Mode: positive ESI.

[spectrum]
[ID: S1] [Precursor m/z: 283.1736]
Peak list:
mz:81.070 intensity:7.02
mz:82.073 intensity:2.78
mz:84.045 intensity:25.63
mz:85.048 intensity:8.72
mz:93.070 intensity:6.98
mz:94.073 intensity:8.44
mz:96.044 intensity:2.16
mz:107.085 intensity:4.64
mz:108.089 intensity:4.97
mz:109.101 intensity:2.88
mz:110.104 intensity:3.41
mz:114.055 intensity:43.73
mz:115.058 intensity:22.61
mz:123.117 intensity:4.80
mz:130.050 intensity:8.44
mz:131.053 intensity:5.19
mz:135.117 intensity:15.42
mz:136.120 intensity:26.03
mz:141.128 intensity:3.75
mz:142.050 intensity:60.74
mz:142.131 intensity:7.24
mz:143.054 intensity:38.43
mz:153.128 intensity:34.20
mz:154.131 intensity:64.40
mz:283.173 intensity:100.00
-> Likely formula C15H23NO4 ([M+H]+, ion C15H24NO4+). What was isolated is the M+1 isotope of that ion. Confidence 0.71. Observed at 5.8 min.

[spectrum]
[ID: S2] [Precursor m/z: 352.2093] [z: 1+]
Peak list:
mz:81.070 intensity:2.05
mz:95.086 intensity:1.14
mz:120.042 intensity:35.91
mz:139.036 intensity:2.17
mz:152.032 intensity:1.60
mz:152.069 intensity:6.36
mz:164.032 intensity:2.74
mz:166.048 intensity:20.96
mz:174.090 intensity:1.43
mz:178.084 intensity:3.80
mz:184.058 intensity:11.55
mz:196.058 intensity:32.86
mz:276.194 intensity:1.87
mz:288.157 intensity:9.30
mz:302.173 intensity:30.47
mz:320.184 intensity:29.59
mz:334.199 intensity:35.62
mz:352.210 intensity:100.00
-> Fragment formulas: 334.199 C17H29NNaO4+, 120.042 C5H7NNaO+. Ion formula probably C17H31NNaO5+. Confidence 0.85. Observed at 6.1 min.

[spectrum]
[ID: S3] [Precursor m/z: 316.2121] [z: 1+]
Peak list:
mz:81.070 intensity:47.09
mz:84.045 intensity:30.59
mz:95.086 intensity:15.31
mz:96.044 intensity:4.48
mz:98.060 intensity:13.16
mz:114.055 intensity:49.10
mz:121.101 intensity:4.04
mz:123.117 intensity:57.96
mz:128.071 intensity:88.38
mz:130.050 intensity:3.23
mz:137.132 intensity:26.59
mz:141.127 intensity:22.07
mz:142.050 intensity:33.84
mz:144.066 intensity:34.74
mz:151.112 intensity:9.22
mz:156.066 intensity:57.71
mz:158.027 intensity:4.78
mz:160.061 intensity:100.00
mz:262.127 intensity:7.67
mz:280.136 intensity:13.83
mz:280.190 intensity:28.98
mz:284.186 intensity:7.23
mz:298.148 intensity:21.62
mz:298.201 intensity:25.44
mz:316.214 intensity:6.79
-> Main product ions: 160.061 C6H10NO4+, 156.066 C7H10NO3+, 128.071 C6H10NO2+, 123.117 C9H15+, 114.055 C5H8NO2+, 81.070 C6H9+. Likely formula C16H29NO5 ([M+H]+, ion C16H30NO5+). Confidence 0.83. Observed at 5.9 min.

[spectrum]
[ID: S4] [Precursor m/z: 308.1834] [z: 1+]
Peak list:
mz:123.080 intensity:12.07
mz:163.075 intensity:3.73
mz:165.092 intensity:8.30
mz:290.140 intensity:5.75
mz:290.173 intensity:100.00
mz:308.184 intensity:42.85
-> Peaks explained: 290.173 C15H25NNaO3+, 165.092 C10H13O2+, 123.080 C8H11O+. Ion formula probably C15H27NNaO4+. Confidence 0.61. Observed at 6.0 min.

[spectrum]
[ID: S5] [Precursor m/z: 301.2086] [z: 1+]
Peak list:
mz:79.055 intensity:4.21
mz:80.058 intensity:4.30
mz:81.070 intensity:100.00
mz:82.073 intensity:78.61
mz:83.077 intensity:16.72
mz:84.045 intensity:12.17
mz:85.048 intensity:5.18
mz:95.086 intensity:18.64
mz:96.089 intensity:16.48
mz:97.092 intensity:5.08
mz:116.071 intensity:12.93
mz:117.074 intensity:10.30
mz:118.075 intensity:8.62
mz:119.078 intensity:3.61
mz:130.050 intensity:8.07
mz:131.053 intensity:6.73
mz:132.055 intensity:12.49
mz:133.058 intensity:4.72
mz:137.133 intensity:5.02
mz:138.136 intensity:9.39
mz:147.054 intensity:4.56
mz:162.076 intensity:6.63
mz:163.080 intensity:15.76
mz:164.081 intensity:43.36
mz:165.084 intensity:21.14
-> Fragments with one fitting formula: 95.086 C7H11+, 84.045 C4H6NO+, 81.070 C6H9+. Observed at 6.1 min.

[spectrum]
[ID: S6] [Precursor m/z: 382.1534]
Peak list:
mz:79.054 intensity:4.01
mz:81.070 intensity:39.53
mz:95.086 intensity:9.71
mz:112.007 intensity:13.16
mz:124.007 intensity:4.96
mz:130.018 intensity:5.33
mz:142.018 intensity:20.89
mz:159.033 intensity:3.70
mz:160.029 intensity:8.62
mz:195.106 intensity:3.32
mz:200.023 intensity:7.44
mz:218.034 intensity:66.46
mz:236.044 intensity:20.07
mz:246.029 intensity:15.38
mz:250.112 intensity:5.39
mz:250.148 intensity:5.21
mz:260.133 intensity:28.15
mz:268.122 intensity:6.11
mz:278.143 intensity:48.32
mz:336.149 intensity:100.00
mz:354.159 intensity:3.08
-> Formula candidates: C18H25ClN3O4+, score 0.12. Losses from the precursor: CH2O2 to 336.149. Fragments with one fitting formula: 95.086 C7H11+, 81.070 C6H9+. Observed at 6.1 min.

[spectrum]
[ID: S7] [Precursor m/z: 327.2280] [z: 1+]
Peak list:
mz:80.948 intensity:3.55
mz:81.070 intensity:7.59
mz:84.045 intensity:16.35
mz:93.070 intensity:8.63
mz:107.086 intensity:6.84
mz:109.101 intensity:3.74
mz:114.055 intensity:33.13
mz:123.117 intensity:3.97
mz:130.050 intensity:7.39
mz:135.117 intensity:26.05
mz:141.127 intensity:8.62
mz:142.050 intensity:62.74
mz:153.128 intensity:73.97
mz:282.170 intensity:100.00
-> Fragments: 282.170 C15H24NO4+, 153.128 C10H17O+, 135.117 C10H15+, 114.055 C5H8NO2+, 93.070 C7H9+, 84.045 C4H6NO+. Ion formula probably C17H31N2O4+. Confidence 0.68. Observed at 5.9 min.

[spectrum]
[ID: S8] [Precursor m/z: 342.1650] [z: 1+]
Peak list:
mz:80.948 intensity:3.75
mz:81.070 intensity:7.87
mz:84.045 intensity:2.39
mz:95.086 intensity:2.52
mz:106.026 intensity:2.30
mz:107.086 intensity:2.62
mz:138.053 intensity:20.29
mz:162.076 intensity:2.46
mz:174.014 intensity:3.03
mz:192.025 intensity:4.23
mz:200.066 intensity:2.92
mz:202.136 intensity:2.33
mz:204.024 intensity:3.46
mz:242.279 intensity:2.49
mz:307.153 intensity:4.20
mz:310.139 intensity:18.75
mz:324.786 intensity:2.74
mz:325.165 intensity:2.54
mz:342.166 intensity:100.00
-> Losses from the precursor: CH4O to 310.139. Fragments with one fitting formula: 107.086 C8H11+, 95.086 C7H11+, 81.070 C6H9+. Observed at 6.1 min.

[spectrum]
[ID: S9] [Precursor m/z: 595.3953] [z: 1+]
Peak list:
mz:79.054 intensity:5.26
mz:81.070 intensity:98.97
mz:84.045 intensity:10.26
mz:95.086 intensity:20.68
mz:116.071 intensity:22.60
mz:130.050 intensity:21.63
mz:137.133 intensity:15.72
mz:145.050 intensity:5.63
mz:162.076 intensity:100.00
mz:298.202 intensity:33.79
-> Main product ions: 298.202 C16H28NO4+, 162.076 C6H12NO4+, 137.133 C10H17+, 116.071 C5H10NO2+, 95.086 C7H11+, 81.070 C6H9+. Ion formula probably C32H55N2O8+. Confidence 0.67. Observed at 6.1 min.

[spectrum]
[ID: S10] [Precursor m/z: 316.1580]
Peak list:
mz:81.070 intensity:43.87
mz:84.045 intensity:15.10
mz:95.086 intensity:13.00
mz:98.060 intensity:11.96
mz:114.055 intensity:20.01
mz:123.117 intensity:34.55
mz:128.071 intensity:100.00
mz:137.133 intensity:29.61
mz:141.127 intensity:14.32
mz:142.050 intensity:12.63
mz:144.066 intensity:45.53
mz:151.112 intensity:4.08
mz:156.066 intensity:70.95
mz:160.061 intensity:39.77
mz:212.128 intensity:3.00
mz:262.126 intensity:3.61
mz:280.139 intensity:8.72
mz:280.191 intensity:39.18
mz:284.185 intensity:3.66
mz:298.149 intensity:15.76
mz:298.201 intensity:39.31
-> Fragments: 160.061 C6H10NO4+, 156.066 C7H10NO3+, 144.066 C6H10NO3+, 128.071 C6H10NO2+, 123.117 C9H15+, 81.070 C6H9+. Ion formula probably C15H26NO4S+. Confidence 0.81. Observed at 5.9 min.

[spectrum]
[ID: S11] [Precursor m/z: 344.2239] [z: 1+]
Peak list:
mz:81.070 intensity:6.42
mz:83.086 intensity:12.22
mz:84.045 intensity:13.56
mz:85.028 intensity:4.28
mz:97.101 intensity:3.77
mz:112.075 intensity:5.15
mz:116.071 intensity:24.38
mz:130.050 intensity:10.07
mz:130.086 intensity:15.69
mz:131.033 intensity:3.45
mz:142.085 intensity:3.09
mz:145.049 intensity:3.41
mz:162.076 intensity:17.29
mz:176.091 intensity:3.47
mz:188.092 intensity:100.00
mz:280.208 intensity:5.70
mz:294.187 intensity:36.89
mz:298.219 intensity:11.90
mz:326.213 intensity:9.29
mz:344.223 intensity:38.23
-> Losses from the precursor: CH2O2 to 298.219. Fragments with one fitting formula: 130.086 C6H12NO2+, 116.071 C5H10NO2+, 84.045 C4H6NO+. Observed at 6.0 min.

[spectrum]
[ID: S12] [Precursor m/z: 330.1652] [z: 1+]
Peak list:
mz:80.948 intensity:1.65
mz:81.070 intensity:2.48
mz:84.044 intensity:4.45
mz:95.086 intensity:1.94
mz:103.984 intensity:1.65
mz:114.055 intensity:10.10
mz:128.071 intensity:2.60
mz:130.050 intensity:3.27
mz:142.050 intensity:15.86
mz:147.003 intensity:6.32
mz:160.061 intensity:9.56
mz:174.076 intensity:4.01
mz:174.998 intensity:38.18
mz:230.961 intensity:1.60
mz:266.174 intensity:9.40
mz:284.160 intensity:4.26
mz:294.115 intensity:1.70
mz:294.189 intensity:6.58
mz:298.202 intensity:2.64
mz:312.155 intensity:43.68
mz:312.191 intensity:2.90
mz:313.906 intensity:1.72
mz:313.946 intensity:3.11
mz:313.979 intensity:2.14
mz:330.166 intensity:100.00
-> Losses from the precursor: H2O to 312.155, HCl to 294.189. Fragments with one fitting formula: 160.061 C6H10NO4+, 114.055 C5H8NO2+, 84.044 C4H6NO+. Observed at 6.0 min.

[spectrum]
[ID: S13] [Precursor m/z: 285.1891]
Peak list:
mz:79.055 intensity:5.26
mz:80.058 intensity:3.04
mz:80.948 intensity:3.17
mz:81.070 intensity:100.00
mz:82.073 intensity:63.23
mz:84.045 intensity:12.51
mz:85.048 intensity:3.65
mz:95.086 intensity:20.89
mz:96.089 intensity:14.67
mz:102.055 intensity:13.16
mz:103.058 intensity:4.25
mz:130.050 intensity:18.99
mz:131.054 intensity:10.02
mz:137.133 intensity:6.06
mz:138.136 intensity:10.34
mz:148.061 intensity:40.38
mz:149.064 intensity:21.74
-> Ion formula C15H26NO4+; adduct and structure open. What was isolated is the M+1 isotope of that ion. Confidence 0.97. Observed at 6.0 min.

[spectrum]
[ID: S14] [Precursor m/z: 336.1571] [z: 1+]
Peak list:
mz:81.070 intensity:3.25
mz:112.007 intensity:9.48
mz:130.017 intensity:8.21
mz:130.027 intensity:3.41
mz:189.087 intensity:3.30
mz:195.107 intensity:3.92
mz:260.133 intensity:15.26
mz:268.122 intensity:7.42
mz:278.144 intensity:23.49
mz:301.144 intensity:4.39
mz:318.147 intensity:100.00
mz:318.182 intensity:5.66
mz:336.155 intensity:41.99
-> Likely formula C16H27NO4 ([M+K]+, ion C16H27KNO4+). Another ion of the same compound would help confirm this. Confidence 0.88. Observed at 6.1 min.

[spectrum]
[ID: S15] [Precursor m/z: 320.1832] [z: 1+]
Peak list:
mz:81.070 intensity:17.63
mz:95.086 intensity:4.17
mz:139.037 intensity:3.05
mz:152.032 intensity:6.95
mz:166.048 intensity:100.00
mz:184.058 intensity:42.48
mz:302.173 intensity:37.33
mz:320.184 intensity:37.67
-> Fragments: 302.173 C16H25NNaO3+, 184.058 C6H11NNaO4+, 166.048 C6H9NNaO3+, 152.032 C5H7NNaO3+, 95.086 C7H11+, 81.070 C6H9+. Ion formula probably C16H27NNaO4+. Confidence 0.69. Observed at 6.0 min.
Structure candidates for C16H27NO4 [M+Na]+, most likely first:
CC(C)=CCCC(C)=CCNC(CCCC(=O)O)C(=O)O (in silico) 10%
CCCCCC=CC=CCNC(CCCC(=O)O)C(=O)O (in silico) 4%
none of these 86%

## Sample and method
Instrument: Q Exactive
Sample metadata: material: L-NGG; run type: standard; method: Q Exactive LC-MS
Title: 220420 PlumesBlooms EnvMetabOrbi
